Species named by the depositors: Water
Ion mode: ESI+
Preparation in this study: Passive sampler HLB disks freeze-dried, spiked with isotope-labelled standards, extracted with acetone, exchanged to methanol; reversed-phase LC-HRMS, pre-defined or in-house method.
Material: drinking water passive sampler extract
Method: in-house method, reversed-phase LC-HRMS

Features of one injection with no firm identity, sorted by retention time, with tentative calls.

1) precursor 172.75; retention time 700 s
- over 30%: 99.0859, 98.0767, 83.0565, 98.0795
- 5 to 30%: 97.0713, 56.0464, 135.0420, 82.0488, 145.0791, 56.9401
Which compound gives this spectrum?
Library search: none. No formula scored well.

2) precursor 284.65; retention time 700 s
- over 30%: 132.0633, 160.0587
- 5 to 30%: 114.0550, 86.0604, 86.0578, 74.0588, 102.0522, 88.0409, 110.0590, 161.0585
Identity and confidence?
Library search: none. No formula scored well.

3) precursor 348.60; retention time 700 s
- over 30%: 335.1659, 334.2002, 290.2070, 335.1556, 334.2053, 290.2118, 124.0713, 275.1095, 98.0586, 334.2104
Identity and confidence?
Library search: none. No formula scored well.

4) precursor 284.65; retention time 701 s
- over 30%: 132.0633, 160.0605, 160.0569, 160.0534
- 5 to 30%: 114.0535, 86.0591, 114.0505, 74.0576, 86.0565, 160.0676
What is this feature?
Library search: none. No formula scored well.

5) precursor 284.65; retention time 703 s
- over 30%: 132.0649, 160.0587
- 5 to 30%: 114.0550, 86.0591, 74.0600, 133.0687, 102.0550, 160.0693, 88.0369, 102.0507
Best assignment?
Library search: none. No formula scored well. Small ions: 74.0600 C3H8NO+.

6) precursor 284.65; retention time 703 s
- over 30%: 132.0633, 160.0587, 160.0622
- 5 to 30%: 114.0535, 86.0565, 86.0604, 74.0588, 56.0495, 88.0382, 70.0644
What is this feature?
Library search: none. No formula scored well. Small ions: 56.0495 C3H6N+.

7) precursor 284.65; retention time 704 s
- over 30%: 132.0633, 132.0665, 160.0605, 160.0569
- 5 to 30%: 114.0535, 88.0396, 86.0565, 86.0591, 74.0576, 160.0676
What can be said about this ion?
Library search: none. No formula scored well.

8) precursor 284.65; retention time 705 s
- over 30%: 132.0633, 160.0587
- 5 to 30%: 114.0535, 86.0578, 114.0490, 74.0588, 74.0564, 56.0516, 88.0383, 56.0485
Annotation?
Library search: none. No formula scored well.

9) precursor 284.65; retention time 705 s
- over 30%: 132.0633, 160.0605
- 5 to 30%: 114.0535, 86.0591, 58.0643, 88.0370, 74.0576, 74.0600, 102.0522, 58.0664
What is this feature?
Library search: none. No formula scored well. Small ions: 74.0600 C3H8NO+.

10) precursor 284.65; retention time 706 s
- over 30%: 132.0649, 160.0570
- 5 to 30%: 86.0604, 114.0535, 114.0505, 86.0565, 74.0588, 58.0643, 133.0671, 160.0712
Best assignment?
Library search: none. No formula scored well.

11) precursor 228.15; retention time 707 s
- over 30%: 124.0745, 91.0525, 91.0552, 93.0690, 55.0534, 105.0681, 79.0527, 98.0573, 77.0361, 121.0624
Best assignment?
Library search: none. No formula scored well.

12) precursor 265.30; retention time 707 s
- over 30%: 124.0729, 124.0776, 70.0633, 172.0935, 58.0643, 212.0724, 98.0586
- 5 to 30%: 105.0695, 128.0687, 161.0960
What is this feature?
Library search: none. No formula scored well.

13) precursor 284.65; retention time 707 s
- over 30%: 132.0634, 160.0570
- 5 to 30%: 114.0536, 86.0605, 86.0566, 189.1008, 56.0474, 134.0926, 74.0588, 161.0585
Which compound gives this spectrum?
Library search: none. No formula scored well.

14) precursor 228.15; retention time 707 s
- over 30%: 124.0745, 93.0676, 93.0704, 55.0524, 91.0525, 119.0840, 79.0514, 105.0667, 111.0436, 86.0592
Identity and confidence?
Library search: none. No formula scored well. Small ions: 93.0704 C7H9+.

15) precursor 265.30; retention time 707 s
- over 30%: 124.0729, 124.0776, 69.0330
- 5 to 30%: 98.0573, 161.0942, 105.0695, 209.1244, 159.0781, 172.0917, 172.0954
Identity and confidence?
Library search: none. No formula scored well.

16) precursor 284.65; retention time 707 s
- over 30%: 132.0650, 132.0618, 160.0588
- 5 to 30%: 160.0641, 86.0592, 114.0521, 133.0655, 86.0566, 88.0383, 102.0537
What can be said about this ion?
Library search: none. No formula scored well.

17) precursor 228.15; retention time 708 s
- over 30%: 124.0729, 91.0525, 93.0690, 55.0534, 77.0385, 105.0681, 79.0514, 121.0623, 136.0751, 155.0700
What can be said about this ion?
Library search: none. No formula scored well. Small ions: 77.0385 C6H5+.

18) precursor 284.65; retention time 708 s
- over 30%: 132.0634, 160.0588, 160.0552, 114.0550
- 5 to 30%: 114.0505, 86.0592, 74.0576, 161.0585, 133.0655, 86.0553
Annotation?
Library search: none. No formula scored well.

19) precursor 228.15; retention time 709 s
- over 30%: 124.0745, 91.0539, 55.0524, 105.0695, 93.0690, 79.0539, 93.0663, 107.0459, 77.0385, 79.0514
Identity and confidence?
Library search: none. No formula scored well. Small ions: 105.0695 C8H9+, 91.0539 C7H7+, 79.0539 C6H7+, 77.0385 C6H5+. Commonly read as 91.0539 (benzyl or tropylium), though other structures fit.

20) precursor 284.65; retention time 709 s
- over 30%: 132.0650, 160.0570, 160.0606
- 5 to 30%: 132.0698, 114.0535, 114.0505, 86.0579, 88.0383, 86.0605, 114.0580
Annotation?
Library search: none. No formula scored well.

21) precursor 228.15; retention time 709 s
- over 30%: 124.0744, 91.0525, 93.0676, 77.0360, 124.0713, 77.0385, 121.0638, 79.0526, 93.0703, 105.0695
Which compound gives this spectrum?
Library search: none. No formula scored well. Small ions: 93.0703 C7H9+, 77.0385 C6H5+.

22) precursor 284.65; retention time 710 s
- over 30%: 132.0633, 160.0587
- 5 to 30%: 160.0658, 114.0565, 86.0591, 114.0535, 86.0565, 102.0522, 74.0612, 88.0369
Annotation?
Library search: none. No formula scored well.

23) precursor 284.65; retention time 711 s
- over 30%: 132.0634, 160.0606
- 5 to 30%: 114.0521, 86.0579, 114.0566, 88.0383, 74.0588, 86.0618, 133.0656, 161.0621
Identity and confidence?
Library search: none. No formula scored well.

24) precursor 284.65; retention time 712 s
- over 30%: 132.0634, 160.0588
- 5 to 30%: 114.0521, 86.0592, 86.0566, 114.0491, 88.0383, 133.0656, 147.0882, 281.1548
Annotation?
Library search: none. No formula scored well.

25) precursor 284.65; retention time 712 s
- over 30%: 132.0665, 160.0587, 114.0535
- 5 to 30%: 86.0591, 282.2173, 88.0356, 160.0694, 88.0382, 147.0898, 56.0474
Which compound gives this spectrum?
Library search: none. No formula scored well.

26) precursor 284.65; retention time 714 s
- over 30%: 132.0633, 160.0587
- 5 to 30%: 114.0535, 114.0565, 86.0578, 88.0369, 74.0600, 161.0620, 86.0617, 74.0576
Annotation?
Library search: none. No formula scored well. Small ions: 74.0600 C3H8NO+.

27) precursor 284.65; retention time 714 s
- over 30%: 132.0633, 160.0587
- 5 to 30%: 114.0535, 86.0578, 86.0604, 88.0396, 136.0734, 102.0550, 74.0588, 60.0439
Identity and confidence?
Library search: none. No formula scored well.

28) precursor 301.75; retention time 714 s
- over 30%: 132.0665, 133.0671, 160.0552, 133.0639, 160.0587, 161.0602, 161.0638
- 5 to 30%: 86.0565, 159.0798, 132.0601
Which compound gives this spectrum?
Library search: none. No formula scored well.

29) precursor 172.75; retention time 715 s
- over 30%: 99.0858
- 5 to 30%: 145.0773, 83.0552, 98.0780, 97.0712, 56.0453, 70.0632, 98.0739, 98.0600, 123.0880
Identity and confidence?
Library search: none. No formula scored well.

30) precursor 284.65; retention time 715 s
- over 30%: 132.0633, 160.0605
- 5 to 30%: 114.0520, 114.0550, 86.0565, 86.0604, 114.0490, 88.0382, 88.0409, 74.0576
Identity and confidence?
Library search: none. No formula scored well.

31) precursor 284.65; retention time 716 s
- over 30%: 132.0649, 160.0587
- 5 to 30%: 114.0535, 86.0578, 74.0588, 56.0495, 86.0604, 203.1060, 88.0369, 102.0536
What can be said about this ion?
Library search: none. No formula scored well. Small ions: 56.0495 C3H6N+.

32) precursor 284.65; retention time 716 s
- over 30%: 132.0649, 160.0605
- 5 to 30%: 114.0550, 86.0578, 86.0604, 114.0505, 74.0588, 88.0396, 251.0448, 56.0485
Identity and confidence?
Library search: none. No formula scored well.

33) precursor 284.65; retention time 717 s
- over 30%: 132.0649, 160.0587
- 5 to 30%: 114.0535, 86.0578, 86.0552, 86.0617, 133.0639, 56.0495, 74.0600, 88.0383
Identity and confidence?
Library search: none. No formula scored well. Small ions: 74.0600 C3H8NO+, 56.0495 C3H6N+.

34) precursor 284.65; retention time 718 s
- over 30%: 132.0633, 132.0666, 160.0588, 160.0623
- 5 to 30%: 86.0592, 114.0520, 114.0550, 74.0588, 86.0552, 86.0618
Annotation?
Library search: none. No formula scored well.
